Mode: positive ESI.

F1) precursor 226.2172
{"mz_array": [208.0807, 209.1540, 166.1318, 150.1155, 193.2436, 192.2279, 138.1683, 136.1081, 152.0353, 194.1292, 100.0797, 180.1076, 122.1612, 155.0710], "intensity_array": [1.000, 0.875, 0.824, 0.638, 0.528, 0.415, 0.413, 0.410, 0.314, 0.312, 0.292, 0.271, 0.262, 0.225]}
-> Ion formula probably C14H28NO+. This scan alone may not settle the call. Some main peaks are unassigned, so the spectrum may be mixed. RT 0.7 min.

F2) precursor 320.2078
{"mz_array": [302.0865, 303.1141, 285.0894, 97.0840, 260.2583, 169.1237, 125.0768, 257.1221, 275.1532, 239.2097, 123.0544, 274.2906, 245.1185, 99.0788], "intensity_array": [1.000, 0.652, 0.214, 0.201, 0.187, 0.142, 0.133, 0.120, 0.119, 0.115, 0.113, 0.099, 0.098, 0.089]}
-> Fragments with one fitting formula: 169.1237 C10H17O2+. No formula scored well. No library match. RT 1.4 min.

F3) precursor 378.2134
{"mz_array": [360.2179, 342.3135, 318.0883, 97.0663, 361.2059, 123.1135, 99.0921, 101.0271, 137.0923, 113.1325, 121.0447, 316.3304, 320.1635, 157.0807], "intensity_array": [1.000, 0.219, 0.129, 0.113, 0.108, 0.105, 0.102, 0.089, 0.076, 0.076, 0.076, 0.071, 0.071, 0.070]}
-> Fragments with one fitting formula: 113.1325 C8H17+, 99.0921 C5H11N2+. No formula scored well. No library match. RT 1.9 min.

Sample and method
Organism: Homo sapiens
Acquired on: LTQ Orbitrap Velos
This injection: strain: HEK293T-ACE2; time: 24 h; treatment: mock infection; material: cells
Dataset: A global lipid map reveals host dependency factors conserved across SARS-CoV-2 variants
